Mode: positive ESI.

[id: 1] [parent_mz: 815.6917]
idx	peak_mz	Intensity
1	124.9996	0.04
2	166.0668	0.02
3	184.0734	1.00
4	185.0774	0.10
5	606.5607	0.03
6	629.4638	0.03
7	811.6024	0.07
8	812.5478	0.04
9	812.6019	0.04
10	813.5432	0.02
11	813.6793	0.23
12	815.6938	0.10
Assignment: A weak lead: SM 42:2;O2, C47H93N2O6P, [M+H]+. The selected precursor is its M+2 isotope peak. Retention time: 10.3 min.

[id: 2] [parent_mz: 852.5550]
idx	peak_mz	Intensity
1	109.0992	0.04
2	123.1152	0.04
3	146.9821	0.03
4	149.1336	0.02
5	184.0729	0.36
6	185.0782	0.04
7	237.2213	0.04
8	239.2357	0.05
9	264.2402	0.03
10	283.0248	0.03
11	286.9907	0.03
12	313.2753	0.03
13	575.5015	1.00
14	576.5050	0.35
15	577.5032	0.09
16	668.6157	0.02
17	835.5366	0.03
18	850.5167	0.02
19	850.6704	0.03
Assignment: Tentative composition C43H83NO13P+. Retention time: 11.8 min.
Peak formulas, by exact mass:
237.2213 = C16H29O+
239.2357 = C16H31O+
575.5015 = C37H67O4+

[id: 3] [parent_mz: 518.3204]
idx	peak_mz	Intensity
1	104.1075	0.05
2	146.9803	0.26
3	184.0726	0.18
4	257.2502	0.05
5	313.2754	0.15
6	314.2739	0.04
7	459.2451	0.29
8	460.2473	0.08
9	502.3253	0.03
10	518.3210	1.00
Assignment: A weak lead: LPC 16:0, C24H50NO7P, [M+Na]+. Retention time: 7.5 min.
Peak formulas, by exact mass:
104.1075 = C5H14NO+
313.2754 = C19H37O3+
459.2451 = C21H41NaO7P+ loss of C3H9N
518.3210 = precursor

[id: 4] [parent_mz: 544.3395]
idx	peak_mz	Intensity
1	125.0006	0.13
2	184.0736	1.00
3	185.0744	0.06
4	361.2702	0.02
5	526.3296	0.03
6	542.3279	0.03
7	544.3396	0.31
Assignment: A weak lead: LPC 20:4, C28H50NO7P, [M+H]+. Retention time: 7.3 min.

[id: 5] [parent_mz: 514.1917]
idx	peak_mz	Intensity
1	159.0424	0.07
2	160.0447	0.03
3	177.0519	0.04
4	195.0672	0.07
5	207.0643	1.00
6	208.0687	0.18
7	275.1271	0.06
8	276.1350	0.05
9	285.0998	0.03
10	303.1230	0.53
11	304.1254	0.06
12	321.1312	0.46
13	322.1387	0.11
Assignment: [M+NH4]+ of C23H28O12; probably mycophenolic acid acyl glucuronide, COc1c(C)c2c(c(O)c1CC=C(C)CCC(=O)OC1OC(C(=O)O)C(O)C(O)C1O)C(=O)OC2 or a near isomer. Likely class: Organooxygen compounds. Retention time: 4.5 min.
Chance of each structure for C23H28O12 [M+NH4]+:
mycophenolic acid acyl glucuronide, COc1c(C)c2c(c(O)c1CC=C(C)CCC(=O)OC1OC(C(=O)O)C(O)C(O)C1O)C(=O)OC2, p=0.70
mycophenolic acid glucuronide, COc1c(C)c2c(c(OC3OC(C(=O)O)C(O)C(O)C3O)c1CC=C(C)CCC(=O)O)C(=O)OC2, p=0.14
other, p=0.16
Peak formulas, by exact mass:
207.0643 = C11H11O4+
275.1271 = C16H19O4+
303.1230 = C17H19O5+
321.1312 = C17H21O6+ loss of C6H11NO6
322.1387 = C17H22O6+•

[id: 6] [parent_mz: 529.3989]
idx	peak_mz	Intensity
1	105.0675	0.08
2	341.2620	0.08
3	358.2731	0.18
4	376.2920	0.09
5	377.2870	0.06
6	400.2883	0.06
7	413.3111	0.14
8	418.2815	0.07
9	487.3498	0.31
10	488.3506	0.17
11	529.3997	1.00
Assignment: Ion formula C32H53N2O4+; adduct and structure open. A better scan would help confirm this. Retention time: 3.7 min.

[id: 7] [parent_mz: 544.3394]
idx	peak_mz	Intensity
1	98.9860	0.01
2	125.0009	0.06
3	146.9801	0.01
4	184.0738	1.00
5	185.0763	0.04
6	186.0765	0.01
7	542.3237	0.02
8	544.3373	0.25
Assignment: A weak lead: LPC 20:4, C28H50NO7P, [M+H]+. Retention time: 7.3 min.

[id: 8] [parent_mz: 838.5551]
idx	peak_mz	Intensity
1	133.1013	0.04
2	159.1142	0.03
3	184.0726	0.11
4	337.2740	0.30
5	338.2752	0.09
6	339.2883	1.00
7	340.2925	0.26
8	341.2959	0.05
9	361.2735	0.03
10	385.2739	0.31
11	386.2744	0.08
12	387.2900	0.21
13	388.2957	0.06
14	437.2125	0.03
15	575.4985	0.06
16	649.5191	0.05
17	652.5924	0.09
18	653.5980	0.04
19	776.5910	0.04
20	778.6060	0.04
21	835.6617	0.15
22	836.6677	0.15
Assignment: C46H81NO10P+; most likely C46H77O10P as [M+NH4]+. No structure assigned. Retention time: 11.8 min.
Peak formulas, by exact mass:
337.2740 = C21H37O3+
339.2883 = C21H39O3+
387.2900 = C25H39O3+

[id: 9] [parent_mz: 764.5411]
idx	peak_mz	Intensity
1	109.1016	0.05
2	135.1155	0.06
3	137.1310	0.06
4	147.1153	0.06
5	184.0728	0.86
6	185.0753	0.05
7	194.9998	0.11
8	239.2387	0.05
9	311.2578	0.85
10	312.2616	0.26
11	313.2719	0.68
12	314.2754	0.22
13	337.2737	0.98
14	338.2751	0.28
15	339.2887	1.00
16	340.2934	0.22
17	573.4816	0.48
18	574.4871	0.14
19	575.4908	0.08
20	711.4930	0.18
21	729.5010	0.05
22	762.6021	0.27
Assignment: Tentative composition C40H79NO10P+. Retention time: 11.9 min.
Peak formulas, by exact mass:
109.1016 = C8H13+
239.2387 = C16H31O+
311.2578 = C19H35O3+
313.2719 = C19H37O3+
337.2737 = C21H37O3+
339.2887 = C21H39O3+
711.4930 = C40H72O8P+ loss of 2 H2O + NH3

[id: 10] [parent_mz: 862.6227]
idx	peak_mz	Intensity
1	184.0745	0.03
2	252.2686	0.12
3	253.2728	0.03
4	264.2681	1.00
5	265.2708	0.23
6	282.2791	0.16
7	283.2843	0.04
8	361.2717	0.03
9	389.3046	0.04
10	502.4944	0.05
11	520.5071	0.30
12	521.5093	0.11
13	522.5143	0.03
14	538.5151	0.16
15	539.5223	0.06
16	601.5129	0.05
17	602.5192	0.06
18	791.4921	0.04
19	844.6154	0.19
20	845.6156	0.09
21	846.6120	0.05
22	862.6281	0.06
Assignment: A weak lead: Hex2Cer 34:1;O2, C46H87NO13, [M+H]+. Retention time: 11.9 min.
Peak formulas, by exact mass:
252.2686 = C17H34N+
264.2681 = C18H34N+
282.2791 = C18H36NO+
520.5071 = C34H66NO2+
844.6154 = C46H86NO12+ loss of H2O
862.6281 = precursor

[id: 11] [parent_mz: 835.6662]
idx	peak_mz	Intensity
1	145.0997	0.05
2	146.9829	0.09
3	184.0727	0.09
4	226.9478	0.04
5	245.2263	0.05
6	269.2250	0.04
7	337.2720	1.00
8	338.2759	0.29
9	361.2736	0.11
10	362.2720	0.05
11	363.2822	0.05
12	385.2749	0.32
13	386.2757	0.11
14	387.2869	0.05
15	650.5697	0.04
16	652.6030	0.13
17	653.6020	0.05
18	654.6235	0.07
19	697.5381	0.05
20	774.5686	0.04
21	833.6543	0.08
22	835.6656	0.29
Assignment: C47H93N2NaO6P+; most likely C47H93N2O6P as [M+Na]+. No structure assigned. A better scan would help confirm this. Retention time: 11.5 min.
Peak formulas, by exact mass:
245.2263 = C18H29+
835.6656 = precursor

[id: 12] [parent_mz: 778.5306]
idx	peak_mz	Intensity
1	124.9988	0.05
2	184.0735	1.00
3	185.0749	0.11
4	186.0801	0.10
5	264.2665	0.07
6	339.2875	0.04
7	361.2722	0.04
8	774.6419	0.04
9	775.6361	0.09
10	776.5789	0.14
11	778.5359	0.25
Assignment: Tentative composition C42H78NNaO8P+. Another ion of the same compound would help confirm this. Retention time: 11.7 min.
Peak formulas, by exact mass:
264.2665 = C16H35NNa+
778.5359 = precursor

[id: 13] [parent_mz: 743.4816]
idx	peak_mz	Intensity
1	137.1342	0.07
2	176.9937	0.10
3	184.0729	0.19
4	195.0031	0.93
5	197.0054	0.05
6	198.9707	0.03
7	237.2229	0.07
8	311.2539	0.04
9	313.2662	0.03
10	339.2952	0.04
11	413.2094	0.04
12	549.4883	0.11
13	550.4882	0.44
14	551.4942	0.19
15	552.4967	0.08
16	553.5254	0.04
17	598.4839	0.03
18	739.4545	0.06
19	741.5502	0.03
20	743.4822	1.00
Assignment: C38H73NaO10P+; most likely C38H73O10P as [M+Na]+. No structure assigned. A better scan would help confirm this. Retention time: 12.1 min.
Peak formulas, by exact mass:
195.0031 = C3H9NaO6P+
237.2229 = C16H29O+
311.2539 = C17H36NaO3+
413.2094 = C19H35NaO6P+
743.4822 = precursor

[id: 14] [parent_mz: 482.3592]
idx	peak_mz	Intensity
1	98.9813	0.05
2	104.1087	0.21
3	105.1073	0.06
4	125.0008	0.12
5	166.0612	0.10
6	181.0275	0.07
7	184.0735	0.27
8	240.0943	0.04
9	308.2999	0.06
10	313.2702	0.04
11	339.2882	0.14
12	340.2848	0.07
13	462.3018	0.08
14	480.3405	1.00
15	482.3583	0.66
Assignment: Ion formula C24H53NO6P+; adduct and structure open. A better scan would help confirm this. Retention time: 7.9 min.

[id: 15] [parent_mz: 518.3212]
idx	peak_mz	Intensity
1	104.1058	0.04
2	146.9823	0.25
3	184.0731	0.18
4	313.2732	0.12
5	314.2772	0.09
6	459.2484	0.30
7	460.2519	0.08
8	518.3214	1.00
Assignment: A weak lead: LPC 16:0, C24H50NO7P, [M+Na]+. Retention time: 7.5 min.
Peak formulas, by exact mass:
104.1058 = C5H14NO+
313.2732 = C19H37O3+
459.2484 = C21H41NaO7P+ loss of C3H9N
518.3214 = precursor

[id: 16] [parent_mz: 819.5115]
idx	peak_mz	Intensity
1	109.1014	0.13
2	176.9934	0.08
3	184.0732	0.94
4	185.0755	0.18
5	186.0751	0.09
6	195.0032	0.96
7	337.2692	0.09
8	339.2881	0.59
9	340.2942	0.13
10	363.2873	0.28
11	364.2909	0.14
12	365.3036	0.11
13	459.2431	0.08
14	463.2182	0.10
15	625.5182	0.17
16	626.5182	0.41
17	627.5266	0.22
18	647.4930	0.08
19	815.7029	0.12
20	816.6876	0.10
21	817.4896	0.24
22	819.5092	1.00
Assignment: Fragments with one fitting formula: 109.1014 C8H13+. Formula: undetermined. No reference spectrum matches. Retention time: 12.1 min.

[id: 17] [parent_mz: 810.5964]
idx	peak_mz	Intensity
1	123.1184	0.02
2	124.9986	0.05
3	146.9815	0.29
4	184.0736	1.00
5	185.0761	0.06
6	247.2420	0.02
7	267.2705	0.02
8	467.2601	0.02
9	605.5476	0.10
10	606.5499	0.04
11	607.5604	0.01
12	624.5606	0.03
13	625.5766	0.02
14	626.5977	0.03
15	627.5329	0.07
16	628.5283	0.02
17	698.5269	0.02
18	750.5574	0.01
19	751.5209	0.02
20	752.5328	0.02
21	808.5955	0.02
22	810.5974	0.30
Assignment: C46H85NO8P+; most likely C46H84NO8P as [M+H]+. No structure assigned. A better scan would help confirm this. Retention time: 11.2 min.
Peak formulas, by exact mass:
605.5476 = C39H73O4+
627.5329 = C41H71O4+ loss of C5H14NO4P

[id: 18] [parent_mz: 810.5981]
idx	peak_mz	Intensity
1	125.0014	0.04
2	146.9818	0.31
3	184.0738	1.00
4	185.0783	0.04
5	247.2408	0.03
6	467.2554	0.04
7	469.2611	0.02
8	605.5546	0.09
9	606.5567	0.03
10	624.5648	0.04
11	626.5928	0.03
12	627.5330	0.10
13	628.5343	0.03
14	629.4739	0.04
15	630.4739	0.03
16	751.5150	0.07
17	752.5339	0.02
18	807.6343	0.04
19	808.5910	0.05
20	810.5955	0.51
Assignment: C46H85NO8P+; most likely C46H84NO8P as [M+H]+. No structure assigned. A better scan would help confirm this. Retention time: 10.3 min.
Peak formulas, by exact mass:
467.2554 = C25H40O6P+
627.5330 = C41H71O4+ loss of C5H14NO4P

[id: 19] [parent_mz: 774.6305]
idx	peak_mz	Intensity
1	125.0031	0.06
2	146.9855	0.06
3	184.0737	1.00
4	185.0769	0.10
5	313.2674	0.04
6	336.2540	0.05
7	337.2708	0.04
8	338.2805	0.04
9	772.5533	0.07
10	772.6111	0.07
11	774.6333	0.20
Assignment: C44H89NO7P+; most likely C44H88NO7P as [M+H]+. No structure assigned. A better scan would help confirm this. Retention time: 11.8 min.
Peak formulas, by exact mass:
336.2540 = C20H34NO3+
774.6333 = precursor

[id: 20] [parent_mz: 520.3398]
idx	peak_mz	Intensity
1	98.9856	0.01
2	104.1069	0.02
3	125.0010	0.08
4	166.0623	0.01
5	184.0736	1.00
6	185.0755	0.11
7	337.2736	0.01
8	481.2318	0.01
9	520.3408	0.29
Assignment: C26H51NO7P+; most likely C26H50NO7P as [M+H]+. No structure assigned. Retention time: 7.3 min.

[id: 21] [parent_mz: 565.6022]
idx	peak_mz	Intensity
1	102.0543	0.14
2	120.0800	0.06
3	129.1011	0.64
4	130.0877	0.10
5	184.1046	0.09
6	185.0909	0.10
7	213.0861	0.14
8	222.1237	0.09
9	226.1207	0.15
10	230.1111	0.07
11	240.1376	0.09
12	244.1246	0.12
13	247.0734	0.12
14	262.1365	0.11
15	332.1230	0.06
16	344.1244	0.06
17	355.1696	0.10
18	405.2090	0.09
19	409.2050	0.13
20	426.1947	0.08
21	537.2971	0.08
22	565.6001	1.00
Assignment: Fragments with one fitting formula: 102.0543 C4H8NO2+. Ranked ion formulas (unconfirmed): C37H77N2O+ (30% of fragment height). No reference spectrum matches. Retention time: 3.7 min.

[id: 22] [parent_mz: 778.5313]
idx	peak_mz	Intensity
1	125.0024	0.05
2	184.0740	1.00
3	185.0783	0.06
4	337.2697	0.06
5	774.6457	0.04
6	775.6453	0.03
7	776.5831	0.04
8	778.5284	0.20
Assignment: C44H77NO8P+; most likely C44H76NO8P as [M+H]+. No structure assigned. A better scan would help confirm this. Retention time: 11.7 min.

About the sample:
Species: Homo sapiens
Acquired on: maXis
Run details: material: lung tissue; clinical group: cystic fibrosis; extract: ethyl acetate:methanol:water 2:2:1
Data set: Cystic Fibrosis Human lung tissue
